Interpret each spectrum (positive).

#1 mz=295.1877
DOMINANT:
221.116 [C13H17O3+]
MAJOR:
239.124
MINOR:
85.027 [C4H5O2+] 139.112 [C9H15O+] 175.110 193.121 [C12H17O2+] 211.136 249.188 [C16H25O2+] 277.102 277.174 277.218
TRACE:
185.136 195.176 [C13H23O+] 203.111
Which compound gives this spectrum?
Likely formula C17H26O4 ([M+H]+, ion C17H27O4+). Observed at 1159 s.

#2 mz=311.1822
DOMINANT:
237.112 [C13H17O4+]
MAJOR:
209.117 [C12H17O3+] 255.122 [C13H19O5+] 311.186 [C17H27O5+ (precursor)]
MINOR:
293.172 [C17H25O4+]
What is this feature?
Ion formula probably C17H27O5+. Observed at 1113 s.

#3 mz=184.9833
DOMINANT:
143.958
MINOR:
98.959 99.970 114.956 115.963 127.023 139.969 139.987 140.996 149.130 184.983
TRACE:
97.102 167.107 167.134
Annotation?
Likely inorganic or metal-containing ion. Observed at 1161 s.

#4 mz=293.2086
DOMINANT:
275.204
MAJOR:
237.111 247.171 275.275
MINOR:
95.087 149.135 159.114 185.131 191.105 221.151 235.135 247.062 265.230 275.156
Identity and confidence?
Composition C18H29O3+; not identified further. This scan alone may not settle the call. Observed at 1115 s.

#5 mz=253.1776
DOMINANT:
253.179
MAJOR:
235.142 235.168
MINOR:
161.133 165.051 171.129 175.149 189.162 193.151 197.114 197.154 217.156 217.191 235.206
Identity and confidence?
Ion formula probably C15H25O3+. Observed at 1101 s.

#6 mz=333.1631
DOMINANT:
184.096 [C9H14NO3+] 234.148
MAJOR:
137.096 [C9H13O+]
MINOR:
79.054 [C6H7+] 97.028 [C5H5O2+] 119.086 [C9H11+] 128.033 [C5H6NO3+] 153.092 [C9H13O2+] 166.085 [C9H12NO2+] 271.284 316.141 [C14H22NO7+] 333.165 [C14H25N2O7+ (precursor)]
TRACE:
115.039 [C5H7O3+] 269.134 [C9H21N2O7+]
Annotation?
Ion formula probably C14H25N2O7+. This ion alone may not settle the call. Observed at 1077 s.

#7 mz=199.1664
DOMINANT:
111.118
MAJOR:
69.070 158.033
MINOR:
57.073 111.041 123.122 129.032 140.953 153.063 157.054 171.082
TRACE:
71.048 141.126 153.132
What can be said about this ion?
Unassigned. Observed at 1103 s.

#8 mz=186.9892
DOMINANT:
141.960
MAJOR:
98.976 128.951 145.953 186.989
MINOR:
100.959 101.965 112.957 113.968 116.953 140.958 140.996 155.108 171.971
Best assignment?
Likely inorganic or metal-containing ion. Observed at 1084 s.

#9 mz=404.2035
DOMINANT:
105.070 [C8H9+] 121.064 [C8H9O+] 387.172
MAJOR:
267.124 [C14H19O5+]
MINOR:
119.052 129.054 [C6H9O3+] 147.062 281.096
TRACE:
69.037 111.042 145.047 145.057 263.091 [C14H15O5+] 267.153
What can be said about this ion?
Ion formula probably C22H30NO6+. This ion alone may not settle the call. Observed at 1093 s.

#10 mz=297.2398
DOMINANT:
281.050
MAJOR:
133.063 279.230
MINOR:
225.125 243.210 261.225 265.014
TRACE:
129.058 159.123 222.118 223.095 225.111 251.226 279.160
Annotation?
Composition C18H33O3+; not identified further. This scan alone may not settle the call. Much of the strong signal is not assigned to this ion. Observed at 1159 s.

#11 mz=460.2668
DOMINANT:
119.084 [C9H11+] 415.211 [C24H31O6+]
MAJOR:
135.079 [C9H11O+]
MINOR:
147.083 281.134 281.150 460.273 [C26H38NO6+ (precursor)]
TRACE:
91.054 [C7H7+] 107.077 107.095 133.061 147.063 414.198
Best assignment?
Ion formula probably C26H38NO6+. Observed at 1163 s.

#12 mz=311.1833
DOMINANT:
275.161 293.177 [C17H25O4+]
MAJOR:
149.095 [C10H13O+] 229.157 [C16H21O+] 257.153 [C17H21O2+] 293.208
MINOR:
191.107 [C12H15O2+] 201.162 [C15H21+] 219.113 237.115 [C13H17O4+] 247.168 [C16H23O2+] 249.186 [C16H25O2+] 257.143 275.199
What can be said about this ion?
Ion formula probably C17H27O5+. Observed at 1105 s.

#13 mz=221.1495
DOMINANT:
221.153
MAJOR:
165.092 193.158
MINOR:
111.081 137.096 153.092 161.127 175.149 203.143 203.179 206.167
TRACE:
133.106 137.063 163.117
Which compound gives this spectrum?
Precursor loses C2H4O2 to 161.127. Observed at 1085 s.

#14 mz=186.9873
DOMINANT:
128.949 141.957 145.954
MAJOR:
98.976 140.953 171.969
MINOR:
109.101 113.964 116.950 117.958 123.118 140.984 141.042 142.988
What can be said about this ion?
Likely inorganic or metal-containing ion. Observed at 1090 s.

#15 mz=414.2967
DOMINANT:
414.299 [C26H40NO3+ (precursor)]
MINOR:
321.260 [C24H33+] 339.271 [C24H35O+]
TRACE:
149.126 203.138 215.170 229.162 292.190 [C17H26NO3+] 297.225 [C21H29O+] 304.205 321.034 339.247 339.305 [C25H39+] 344.223 [C21H30NO3+]
Best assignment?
Ion formula probably C26H40NO3+. Observed at 1091 s.

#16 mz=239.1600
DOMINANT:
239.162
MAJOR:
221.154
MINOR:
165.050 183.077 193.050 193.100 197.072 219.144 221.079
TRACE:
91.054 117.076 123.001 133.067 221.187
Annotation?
Ion formula probably C12H24NaO3+. This ion alone may not settle the call. Observed at 1173 s.

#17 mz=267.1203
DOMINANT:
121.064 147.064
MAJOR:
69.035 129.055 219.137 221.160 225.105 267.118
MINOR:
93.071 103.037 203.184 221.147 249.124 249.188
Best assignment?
Precursor loses C6H10O4 to 121.064. By mass alone: 93.071 C7H9+. Observed at 1124 s.

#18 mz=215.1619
DOMINANT:
127.110 [C8H15O+]
MINOR:
71.053 157.027 169.053 169.085 179.146 197.140 215.164 [C12H23O3+ (precursor)]
TRACE:
142.005 145.119 155.108 157.033
Best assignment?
Likely formula C12H22O3 ([M+H]+, ion C12H23O3+). This scan alone may not settle the call. Observed at 1171 s.

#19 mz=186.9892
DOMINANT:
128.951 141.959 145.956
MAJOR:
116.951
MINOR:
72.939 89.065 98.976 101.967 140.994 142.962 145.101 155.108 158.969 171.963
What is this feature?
Likely inorganic or metal-containing ion. Observed at 1065 s.

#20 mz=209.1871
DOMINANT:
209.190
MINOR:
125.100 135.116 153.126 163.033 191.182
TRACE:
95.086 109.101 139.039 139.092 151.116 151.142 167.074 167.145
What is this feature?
Composition C14H25O+; not identified further. This scan alone may not settle the call. Observed at 1112 s.

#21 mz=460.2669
DOMINANT:
119.086 [C9H11+]
MAJOR:
135.079 [C9H11O+] 415.213 [C24H31O6+]
MINOR:
147.063 [C6H11O4+] 281.141 414.215
TRACE:
295.121 414.190
What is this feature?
Ion formula probably C26H38NO6+. Observed at 1162 s.

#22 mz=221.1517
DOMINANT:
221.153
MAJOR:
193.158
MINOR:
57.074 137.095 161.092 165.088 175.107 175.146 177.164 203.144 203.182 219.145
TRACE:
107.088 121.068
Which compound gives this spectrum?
Composition C14H21O2+; not identified further. This scan alone may not settle the call. Observed at 1170 s.

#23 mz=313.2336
DOMINANT:
277.214 [C18H29O2+]
MAJOR:
295.228 [C18H31O3+]
MINOR:
91.055 [C7H7+] 135.118 [C10H15+] 149.025 149.131 [C11H17+] 161.127 173.131 209.117 209.152 [C13H21O2+] 239.124 257.115 259.208 [C18H27O+] 295.185
Best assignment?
Ion formula probably C18H33O4+. This scan alone may not settle the call. Observed at 1110 s.

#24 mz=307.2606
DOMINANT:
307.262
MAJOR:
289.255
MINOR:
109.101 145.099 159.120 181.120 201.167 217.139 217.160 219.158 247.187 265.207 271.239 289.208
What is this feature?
Ion formula probably C20H35O2+. Observed at 1053 s.

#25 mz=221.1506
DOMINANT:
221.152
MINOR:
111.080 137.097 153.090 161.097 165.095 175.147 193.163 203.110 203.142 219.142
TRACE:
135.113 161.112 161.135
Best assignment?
Composition C14H21O2+; not identified further. This scan alone may not settle the call. Observed at 1175 s.

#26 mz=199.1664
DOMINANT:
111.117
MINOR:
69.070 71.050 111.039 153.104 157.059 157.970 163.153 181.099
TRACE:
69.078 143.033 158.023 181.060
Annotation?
Unassigned. Observed at 1084 s.

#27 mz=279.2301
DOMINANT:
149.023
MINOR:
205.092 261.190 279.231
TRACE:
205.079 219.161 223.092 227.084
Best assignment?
Ion formula probably C18H31O2+. This scan alone may not settle the call. Much of the strong signal is not assigned to this ion. Observed at 1159 s.

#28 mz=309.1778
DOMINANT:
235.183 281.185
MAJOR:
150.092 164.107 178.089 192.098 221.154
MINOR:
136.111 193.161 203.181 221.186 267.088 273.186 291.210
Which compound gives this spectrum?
Precursor loses CO to 281.185. Observed at 1043 s.

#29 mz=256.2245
DOMINANT:
256.227 [C15H30NO2+ (precursor)]
MAJOR:
203.180 [C15H23+]
MINOR:
97.100 [C7H13+] 111.118 [C8H15+] 121.103 [C9H13+] 123.079 137.092 139.112 [C9H15O+] 147.119 165.120 210.188 [C13H24NO+] 221.191 [C15H25O+] 238.218 [C15H28NO+] 239.205
What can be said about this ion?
Ion formula probably C15H30NO2+. Observed at 1154 s.

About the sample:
Source: Aspergillus sydowii
Instrument: TripleTOF 5600
Strain: EXF-12860
Method: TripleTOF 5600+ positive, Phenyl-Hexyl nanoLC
Treatment: 1 M NaCl (optimal)
Material: culture supernatant
Time: 4 days
Dataset: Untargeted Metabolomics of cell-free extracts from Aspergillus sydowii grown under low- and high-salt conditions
Keywords: untargeted metabolomics, exometabolome, aspergillus
Repository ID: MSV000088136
